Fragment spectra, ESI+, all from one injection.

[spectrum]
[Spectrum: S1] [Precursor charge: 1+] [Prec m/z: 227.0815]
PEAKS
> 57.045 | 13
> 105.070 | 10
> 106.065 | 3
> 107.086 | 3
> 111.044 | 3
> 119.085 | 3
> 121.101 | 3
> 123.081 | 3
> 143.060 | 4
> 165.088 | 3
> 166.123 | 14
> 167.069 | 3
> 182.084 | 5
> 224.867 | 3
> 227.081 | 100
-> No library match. No confident formula. Low-mass fragments fit 123.081 C8H11O+, 121.101 C9H13+, 106.065 C7H8N+, 105.070 C8H9+. RT 166 s.

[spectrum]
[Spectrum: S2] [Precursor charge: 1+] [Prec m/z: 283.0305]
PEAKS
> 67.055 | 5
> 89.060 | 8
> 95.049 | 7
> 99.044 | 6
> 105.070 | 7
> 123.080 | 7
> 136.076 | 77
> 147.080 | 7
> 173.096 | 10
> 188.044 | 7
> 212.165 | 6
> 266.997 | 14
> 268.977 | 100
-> Likely inorganic or metal-containing ion. A better scan would help confirm this. RT 174 s.

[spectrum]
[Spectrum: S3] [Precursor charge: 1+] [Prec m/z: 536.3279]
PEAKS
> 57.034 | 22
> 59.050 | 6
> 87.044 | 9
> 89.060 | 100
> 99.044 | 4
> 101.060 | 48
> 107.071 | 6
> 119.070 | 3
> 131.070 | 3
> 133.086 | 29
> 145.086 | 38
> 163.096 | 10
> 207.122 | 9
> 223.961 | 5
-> Ion C22H50NO13+, likely [M+NH4]+ of C22H46O13; structure open. RT 171 s.
Chance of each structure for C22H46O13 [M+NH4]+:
- 9% OCCOCCOCCOCCOCC(O)COCC(O)COCCOCCOCCOCCO (in silico)
- 5% OCCOCCOCCOCC(O)COCCOCCOCC(O)COCCOCCOCCO (in silico)
- 3% OCCOCC(COCCO)(COCCO)COCC(COCCO)(COCCO)COCCO
- 83% none of these
Peak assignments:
- 57.034 C3H5O+
- 59.050 C3H7O+
- 87.044 C4H7O2+
- 89.060 C4H9O2+
- 99.044 C5H7O2+
- 101.060 C5H9O2+
- 107.071 C4H11O3+
- 133.086 C6H13O3+
- 145.086 C7H13O3+
- 163.096 C7H15O4+
- 207.122 C9H19O5+

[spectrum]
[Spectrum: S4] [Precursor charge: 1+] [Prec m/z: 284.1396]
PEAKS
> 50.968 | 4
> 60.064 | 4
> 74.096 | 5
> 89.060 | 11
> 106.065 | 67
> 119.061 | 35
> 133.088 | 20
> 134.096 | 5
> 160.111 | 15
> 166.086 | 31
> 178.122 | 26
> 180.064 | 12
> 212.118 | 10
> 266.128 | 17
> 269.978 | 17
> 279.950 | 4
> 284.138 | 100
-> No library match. No confident formula. Low-mass fragments fit 119.061 C7H7N2+, 106.065 C7H8N+, 89.060 C4H9O2+, 74.096 C4H12N+. Often a marker: 89.060 (polyethylene glycol unit); isomers are possible. RT 174 s.

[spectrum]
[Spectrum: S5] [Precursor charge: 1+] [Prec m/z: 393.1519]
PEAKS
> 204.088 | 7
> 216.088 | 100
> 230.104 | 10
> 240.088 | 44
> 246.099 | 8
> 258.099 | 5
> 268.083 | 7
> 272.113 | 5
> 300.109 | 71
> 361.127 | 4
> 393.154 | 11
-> Tentatively COC(=O)NC(C(=O)OC)C(O)Cc1c(C)nc2n(C)c3nc[nH]c3c(=O)n12 (C16H20N6O6, [M+H]+). Class: Carboxylic acids and derivatives. RT 167 s.
Chance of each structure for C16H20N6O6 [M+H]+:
- 67% COC(=O)NC(C(=O)OC)C(O)Cc1c(C)nc2n(C)c3nc[nH]c3c(=O)n12
- 3% COC(=O)NC(CC(O)c1c(C)nc2n(C)c3nc[nH]c3c(=O)n12)C(=O)OC (in silico)
- 30% none of these
Peak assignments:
- 204.088 C9H10N5O+
- 216.088 C10H10N5O+
- 230.104 C11H12N5O+
- 246.099 C11H12N5O2+
- 258.099 C12H12N5O2+
- 272.113 C12H18NO6+
- 300.109 C14H14N5O3+ (C2H7NO3 lost)
- 393.154 C16H21N6O6+ precursor

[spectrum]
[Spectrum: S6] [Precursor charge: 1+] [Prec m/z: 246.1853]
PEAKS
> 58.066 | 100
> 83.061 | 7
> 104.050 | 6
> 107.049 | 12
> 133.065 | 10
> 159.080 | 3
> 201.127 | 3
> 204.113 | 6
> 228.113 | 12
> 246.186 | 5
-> Likely Desvenlafaxine, CN(C)CC(c1ccc(O)cc1)C1(O)CCCCC1 (C16H25NO2, [M+H-H2O]+). Class: Organooxygen compounds. RT 164 s.
Chance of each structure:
- 79% Desvenlafaxine, CN(C)CC(c1ccc(O)cc1)C1(O)CCCCC1 as [M+H-H2O]+
- 7% 4-[1-(cyclohexen-1-yl)-2-(dimethylamino)ethyl]phenol, CN(C)CC(C1=CCCCC1)c1ccc(O)cc1 as [M+H]+
- 14% none of these
Peak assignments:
- 58.066 C3H8N+ dimethyliminium
- 104.050 C7H6N+
- 107.049 C7H7O+
- 133.065 C9H9O+
- 246.186 C16H24NO+ precursor

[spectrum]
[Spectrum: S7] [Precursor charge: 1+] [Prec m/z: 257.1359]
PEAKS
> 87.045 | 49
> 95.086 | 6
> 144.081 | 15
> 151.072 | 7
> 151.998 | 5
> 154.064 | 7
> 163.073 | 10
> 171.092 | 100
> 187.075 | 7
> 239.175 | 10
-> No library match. No confident formula. Low-mass fragments fit 144.081 C10H10N+, 95.086 C7H11+, 87.045 C4H7O2+. RT 176 s.

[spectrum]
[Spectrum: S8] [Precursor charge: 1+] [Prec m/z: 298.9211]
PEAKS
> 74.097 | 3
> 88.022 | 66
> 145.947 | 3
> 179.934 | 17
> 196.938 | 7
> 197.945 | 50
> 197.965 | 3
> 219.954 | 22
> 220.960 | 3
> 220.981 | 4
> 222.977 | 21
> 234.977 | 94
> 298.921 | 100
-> Likely inorganic or metal-containing ion. RT 175 s.

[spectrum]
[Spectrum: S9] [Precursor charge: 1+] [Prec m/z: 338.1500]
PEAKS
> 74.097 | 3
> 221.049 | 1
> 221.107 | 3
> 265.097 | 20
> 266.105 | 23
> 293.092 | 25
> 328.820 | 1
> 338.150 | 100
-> Likely Zolpidem carboxylic acid, Cc1ccc2nc(-c3ccc(C(=O)O)cc3)c(CC(=O)N(C)C)n2c1 (C19H19N3O3, [M+H]+). Class: Azoles. RT 174 s.
Chance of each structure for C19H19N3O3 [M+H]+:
- 85% Zolpidem carboxylic acid, Cc1ccc2nc(-c3ccc(C(=O)O)cc3)c(CC(=O)N(C)C)n2c1
- 9% Cc1ccc(-c2nc3ccc(C(=O)O)cn3c2CC(=O)N(C)C)cc1
- 6% none of these
Peak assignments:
- 74.097 C4H12N+
- 221.107 C15H13N2+
- 265.097 C16H13N2O2+ from *Cc1c(-c2ccc(C(=O)O)cc2)nc2ccc(C)cn12
- 266.105 C16H14N2O2+•
- 293.092 C17H13N2O3+ (C2H7N lost)
- 338.150 C19H20N3O3+ precursor

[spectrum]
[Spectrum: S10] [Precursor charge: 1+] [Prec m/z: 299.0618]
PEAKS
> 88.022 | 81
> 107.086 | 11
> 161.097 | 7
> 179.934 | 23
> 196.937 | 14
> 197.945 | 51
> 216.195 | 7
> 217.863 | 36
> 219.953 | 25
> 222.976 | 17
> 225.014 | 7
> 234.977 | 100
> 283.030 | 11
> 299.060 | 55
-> Likely inorganic or metal-containing ion. RT 170 s.

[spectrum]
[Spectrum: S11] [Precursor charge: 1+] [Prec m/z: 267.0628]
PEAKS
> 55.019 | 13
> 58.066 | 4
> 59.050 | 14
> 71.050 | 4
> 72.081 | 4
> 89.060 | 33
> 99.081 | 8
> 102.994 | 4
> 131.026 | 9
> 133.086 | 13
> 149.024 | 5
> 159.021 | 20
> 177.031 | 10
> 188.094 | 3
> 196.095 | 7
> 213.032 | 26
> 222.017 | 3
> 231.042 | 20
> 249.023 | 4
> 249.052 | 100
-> Tentatively 3-[bis(2-carboxyethyl)phosphoryl]propanoic acid, O=C(O)CCP(=O)(CCC(=O)O)CCC(=O)O (C9H15O7P, [M+H]+). Class: Carboxylic acids and derivatives. RT 167 s.
Chance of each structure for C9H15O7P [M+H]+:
- 51% 3-[bis(2-carboxyethyl)phosphoryl]propanoic acid, O=C(O)CCP(=O)(CCC(=O)O)CCC(=O)O
- 49% none of these
Peak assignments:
- 55.019 C3H3O+
- 59.050 C3H7O+
- 89.060 C4H9O2+
- 99.081 C6H11O+
- 133.086 C6H13O3+
- 149.024 C8H5O3+
- 159.021 C6H8O3P+
- 177.031 C6H10O4P+ (C3H6O3 lost)
- 213.032 C9H10O4P+ (3 H2O lost)
- 231.042 C9H12O5P+ (2 H2O lost)
- 249.052 C9H14O6P+ (H2O lost)

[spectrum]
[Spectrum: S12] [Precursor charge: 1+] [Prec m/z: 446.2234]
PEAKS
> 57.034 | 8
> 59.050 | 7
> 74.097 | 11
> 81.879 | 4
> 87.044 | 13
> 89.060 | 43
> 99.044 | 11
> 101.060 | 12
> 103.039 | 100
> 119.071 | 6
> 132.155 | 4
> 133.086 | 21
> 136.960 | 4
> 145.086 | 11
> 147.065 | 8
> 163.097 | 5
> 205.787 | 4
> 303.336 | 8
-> Tentative composition C17H36NO12+. RT 166 s.
Peak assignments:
- 57.034 C3H5O+
- 59.050 C3H7O+
- 87.044 C4H7O2+
- 89.060 C4H9O2+
- 99.044 C5H7O2+
- 101.060 C5H9O2+
- 103.039 C4H7O3+
- 119.071 C5H11O3+
- 133.086 C6H13O3+
- 145.086 C7H13O3+
- 147.065 C6H11O4+
- 163.097 C7H15O4+

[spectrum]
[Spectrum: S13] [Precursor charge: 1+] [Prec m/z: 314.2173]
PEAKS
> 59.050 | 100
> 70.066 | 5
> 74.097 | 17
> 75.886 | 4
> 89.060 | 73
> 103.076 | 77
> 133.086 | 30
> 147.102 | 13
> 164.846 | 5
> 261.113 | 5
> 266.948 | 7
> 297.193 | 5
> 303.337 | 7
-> Likely hexaethylene glycol monomethyl ether, COCCOCCOCCOCCOCCOCCO (C13H28O7, [M+NH4]+). Class: Organooxygen compounds. RT 172 s.
Chance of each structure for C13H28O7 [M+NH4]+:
- 77% hexaethylene glycol monomethyl ether, COCCOCCOCCOCCOCCOCCO
- 23% none of these
Peak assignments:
- 59.050 C3H7O+
- 89.060 C4H9O2+
- 103.076 C5H11O2+ from *CCOCCOC
- 133.086 C6H13O3+
- 147.102 C7H15O3+ from *CCOCCOCCOC

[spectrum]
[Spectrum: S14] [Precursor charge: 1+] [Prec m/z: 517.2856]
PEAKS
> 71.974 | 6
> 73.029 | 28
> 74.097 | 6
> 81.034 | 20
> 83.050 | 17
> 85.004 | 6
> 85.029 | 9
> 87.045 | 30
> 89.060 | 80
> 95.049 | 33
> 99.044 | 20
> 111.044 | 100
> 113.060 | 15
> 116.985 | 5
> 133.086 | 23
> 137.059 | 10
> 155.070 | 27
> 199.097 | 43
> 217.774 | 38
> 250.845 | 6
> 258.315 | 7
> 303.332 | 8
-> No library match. Candidate ion formulas, none certain: C22H45O13+ 0.82. If right, neutral C22H44O13, [M+H]+. If C22H45O13+: assigned ions: 199.097 C10H15O4+, 155.070 C8H11O3+, 137.059 C8H9O2+, 133.086 C6H13O3+, 113.060 C6H9O2+, 111.044 C6H7O2+, 99.044 C5H7O2+, 95.049 C6H7O+, 89.060 C4H9O2+, 87.045 C4H7O2+, 85.029 C4H5O2+, 83.050 C5H7O+, 81.034 C5H5O+, 73.029 C3H5O2+. RT 164 s.

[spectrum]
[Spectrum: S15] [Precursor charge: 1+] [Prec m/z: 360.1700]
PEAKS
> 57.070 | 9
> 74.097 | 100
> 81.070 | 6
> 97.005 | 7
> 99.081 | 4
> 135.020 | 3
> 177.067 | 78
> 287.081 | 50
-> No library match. Candidate ion formulas, none certain: C13H32NO6P2+ 0.10. Low-mass fragments fit 81.070 C6H9+, 74.097 C4H12N+. RT 165 s.

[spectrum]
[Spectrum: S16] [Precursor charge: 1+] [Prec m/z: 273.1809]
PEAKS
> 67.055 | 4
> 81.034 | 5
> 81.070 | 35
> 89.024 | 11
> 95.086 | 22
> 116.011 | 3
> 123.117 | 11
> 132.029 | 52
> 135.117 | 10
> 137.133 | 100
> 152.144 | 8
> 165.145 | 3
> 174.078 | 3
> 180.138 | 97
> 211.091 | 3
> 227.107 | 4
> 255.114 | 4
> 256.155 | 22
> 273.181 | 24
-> Ion C13H25N2O4+, likely [M+NH4]+ of C13H21NO4; structure open. RT 163 s.
Peak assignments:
- 67.055 C5H7+
- 81.034 C5H5O+
- 81.070 C6H9+
- 89.024 C3H5O3+
- 95.086 C7H11+
- 123.117 C9H15+
- 132.029 C4H6NO4+
- 135.117 C10H15+
- 137.133 C10H17+
- 152.144 C10H18N+
- 180.138 C11H18NO+ (C2H7NO3 lost)
- 256.155 C13H22NO4+ (NH3 lost)
- 273.181 C13H25N2O4+ precursor

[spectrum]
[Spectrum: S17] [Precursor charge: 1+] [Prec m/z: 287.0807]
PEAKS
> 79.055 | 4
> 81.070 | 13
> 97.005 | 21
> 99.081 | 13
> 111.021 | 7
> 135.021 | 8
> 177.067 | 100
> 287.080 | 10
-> Likely CCC1(COP(C)(=O)OC)COP(C)(=O)OC1 (C9H20O6P2, [M+H]+). Class: Organooxygen compounds. RT 165 s.
Chance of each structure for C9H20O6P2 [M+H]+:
- 78% CCC1(COP(C)(=O)OC)COP(C)(=O)OC1
- 22% none of these
Peak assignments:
- 81.070 C6H9+
- 97.005 CH6O3P+
- 99.081 C6H11O+
- 111.021 C2H8O3P+
- 135.021 C4H8O3P+
- 177.067 C7H14O3P+ from *CC1(CC)COP(C)(=O)OC1
- 287.080 C9H21O6P2+ precursor

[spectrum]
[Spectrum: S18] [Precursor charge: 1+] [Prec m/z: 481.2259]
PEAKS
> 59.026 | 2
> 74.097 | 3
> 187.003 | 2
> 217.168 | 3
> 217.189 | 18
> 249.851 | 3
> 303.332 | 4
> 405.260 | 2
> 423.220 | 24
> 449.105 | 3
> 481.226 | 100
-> Ion formula C19H38NaO12+; adduct and structure open. Another ion of the same compound would help confirm this. RT 176 s.

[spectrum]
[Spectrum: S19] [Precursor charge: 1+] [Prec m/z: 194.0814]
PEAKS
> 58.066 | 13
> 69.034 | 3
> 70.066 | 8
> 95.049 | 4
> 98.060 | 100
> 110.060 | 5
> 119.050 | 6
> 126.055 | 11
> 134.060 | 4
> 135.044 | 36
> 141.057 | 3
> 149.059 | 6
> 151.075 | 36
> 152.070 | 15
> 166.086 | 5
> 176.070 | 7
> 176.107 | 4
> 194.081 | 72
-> Tentatively 1-[2-(furan-2-yl)-2-oxoethyl]pyrrolidin-2-one, O=C(CN1CCCC1=O)c1ccco1 (C10H11NO3, [M+H]+). RT 170 s.
Chance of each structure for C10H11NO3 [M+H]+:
- 52% 1-[2-(furan-2-yl)-2-oxoethyl]pyrrolidin-2-one, O=C(CN1CCCC1=O)c1ccco1
- 48% none of these
Peak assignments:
- 58.066 C3H8N+
- 70.066 C4H8N+
- 95.049 C6H7O+ (C4H5NO2 lost)
- 98.060 C5H8NO+ (C5H4O2 lost)
- 110.060 C6H8NO+ (C4H4O2 lost)
- 119.050 C8H7O+ (C2H5NO2 lost)
- 126.055 C6H8NO2+ (C4H4O lost)
- 134.060 C8H8NO+ (C2H4O2 lost)
- 135.044 C8H7O2+ (C2H5NO lost)
- 149.059 C9H9O2+ (CH3NO lost)
- 151.075 C9H11O2+ (HNCO lost)
- 152.070 C8H10NO2+ (C2H2O lost)
- 166.086 C9H12NO2+ (CO lost)
- 176.070 C10H10NO2+ (H2O lost)
- 194.081 C10H12NO3+ precursor

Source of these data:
Source given for the study: environmental samples
Mass spectrometer: Q Exactive HF
Preparation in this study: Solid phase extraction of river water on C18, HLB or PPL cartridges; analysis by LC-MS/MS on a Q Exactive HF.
Material: river water dissolved organic matter
Extract: PPL solid phase extraction
Dataset: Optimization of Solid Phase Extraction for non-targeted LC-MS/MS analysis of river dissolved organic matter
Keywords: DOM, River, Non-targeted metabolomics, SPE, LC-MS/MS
